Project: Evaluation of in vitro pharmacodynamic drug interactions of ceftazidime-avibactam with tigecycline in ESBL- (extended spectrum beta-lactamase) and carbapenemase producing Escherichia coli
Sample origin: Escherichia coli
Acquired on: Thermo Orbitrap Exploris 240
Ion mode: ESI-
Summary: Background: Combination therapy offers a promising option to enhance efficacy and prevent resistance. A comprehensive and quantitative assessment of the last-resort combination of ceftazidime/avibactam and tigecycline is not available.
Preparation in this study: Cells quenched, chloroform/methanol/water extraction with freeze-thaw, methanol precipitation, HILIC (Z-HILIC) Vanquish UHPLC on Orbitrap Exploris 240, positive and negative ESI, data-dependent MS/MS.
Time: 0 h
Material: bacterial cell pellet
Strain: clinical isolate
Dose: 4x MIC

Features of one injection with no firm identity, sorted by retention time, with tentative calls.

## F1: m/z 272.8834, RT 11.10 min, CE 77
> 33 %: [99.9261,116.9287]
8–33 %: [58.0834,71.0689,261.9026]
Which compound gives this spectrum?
Likely inorganic or metal-containing ion.

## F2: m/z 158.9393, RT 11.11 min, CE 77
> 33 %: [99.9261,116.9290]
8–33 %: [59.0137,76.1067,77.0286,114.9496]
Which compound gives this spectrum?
Likely inorganic or metal-containing ion.

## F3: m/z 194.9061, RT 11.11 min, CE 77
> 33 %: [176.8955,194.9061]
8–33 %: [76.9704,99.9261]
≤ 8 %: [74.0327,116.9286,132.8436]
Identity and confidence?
Likely inorganic or metal-containing ion.

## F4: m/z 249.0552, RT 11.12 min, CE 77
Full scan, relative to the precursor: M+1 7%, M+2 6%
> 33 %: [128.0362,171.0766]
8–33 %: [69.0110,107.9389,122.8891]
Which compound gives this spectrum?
[M-H]- of C8H14N2O5S; probably gamma-Glutamylcysteine, NC(CCC(=O)NC(CS)C(=O)O)C(=O)O or a near isomer.

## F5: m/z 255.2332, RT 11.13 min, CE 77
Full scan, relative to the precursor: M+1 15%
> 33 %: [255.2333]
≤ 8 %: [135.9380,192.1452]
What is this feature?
Composition C16H31O2-; not identified further. This scan alone may not settle the call.

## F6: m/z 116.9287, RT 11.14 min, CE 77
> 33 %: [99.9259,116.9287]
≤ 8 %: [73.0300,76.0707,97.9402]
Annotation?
Likely inorganic or metal-containing ion.

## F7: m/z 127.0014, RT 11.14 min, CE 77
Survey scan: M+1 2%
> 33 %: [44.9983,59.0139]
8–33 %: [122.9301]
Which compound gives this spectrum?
Reads as salt cluster ion (C3H4O4Na-). This scan alone may not settle the call.

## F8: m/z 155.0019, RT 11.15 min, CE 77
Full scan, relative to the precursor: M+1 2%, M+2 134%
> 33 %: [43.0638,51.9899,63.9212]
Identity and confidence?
Best ion formula, uncertain: C3H7O5S-. This scan alone may not settle the call. Some main peaks are unassigned, so the spectrum may be mixed.

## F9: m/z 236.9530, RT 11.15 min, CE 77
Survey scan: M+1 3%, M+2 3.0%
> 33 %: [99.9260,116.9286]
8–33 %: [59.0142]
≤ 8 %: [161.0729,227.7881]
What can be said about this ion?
Likely inorganic or metal-containing ion. This scan alone may not settle the call.

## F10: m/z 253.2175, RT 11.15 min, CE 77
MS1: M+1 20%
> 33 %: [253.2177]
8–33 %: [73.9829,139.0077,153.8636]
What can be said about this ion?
Composition C16H29O2-; not identified further.

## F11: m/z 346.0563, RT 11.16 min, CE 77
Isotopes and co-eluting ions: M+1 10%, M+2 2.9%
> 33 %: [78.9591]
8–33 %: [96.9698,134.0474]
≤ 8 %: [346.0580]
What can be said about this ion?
[M-H]- of C10H14N5O7P, probably adenosine 5'-monophosphate, Nc1ncnc2c1ncn2C1OC(COP(=O)(O)O)C(O)C1O. Class: Purine nucleotides.
Peaks:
  346.0580 = precursor
  134.0474 = C5H4N5- deprotonated adenine
  96.9698 = H2O4P- dihydrogen phosphate
  78.9591 = O3P- metaphosphate
Possible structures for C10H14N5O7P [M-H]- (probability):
  adenosine 5'-monophosphate, Nc1ncnc2c1ncn2C1OC(COP(=O)(O)O)C(O)C1O (0.86)
  not listed (0.14)

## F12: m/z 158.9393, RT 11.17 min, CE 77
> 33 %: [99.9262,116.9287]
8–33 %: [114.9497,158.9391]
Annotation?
Likely metal adduct ion.

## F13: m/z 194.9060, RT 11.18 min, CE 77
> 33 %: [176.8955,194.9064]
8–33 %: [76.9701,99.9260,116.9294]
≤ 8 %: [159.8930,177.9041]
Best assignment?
Likely inorganic or metal-containing ion.

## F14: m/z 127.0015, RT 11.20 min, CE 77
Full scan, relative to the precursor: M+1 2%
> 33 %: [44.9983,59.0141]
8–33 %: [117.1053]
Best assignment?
Reads as salt cluster ion (C3H4O4Na-).

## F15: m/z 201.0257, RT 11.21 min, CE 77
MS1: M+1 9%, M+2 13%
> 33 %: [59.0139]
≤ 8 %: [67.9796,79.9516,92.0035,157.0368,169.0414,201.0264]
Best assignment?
Candidate ion formulas, none certain: C5H13O4S2-, score 0.09.

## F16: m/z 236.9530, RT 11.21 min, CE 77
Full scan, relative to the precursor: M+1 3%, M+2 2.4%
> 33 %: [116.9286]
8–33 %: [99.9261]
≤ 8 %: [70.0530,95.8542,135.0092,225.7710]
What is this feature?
Likely inorganic or metal-containing ion. This scan alone may not settle the call.

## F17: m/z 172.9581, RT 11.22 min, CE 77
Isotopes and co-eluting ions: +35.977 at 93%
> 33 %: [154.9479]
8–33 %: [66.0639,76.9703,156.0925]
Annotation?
Likely inorganic or metal-containing ion.

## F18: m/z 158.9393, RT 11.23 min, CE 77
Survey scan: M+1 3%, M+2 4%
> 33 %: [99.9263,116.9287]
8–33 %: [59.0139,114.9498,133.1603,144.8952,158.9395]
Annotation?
Likely inorganic or metal-containing ion.

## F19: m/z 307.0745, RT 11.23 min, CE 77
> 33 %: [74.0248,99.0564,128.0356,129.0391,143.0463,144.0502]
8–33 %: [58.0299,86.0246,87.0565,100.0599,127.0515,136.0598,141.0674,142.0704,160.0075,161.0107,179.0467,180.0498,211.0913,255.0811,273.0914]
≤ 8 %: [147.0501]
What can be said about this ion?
Unassigned. The spectrum may be mixed.

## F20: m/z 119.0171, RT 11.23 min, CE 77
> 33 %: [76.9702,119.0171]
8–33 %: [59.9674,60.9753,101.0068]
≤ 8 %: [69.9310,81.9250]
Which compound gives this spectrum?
Best ion formula, uncertain: C4H7O2S-. Class: Sulfonyls.
Peaks:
  119.0171 = precursor
  101.0068 = C4H5OS- (loss of H2O)
  76.9702 = CHO2S- (loss of C3H6)
  60.9753 = CHOS- (loss of C3H6O)

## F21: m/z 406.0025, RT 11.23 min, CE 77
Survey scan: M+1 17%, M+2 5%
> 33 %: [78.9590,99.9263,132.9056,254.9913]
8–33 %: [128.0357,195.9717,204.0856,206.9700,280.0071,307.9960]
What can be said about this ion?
Likely inorganic or metal-containing ion.

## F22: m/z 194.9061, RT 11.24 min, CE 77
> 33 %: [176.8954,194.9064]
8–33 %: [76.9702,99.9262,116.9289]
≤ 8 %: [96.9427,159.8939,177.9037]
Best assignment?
Likely inorganic or metal-containing ion.
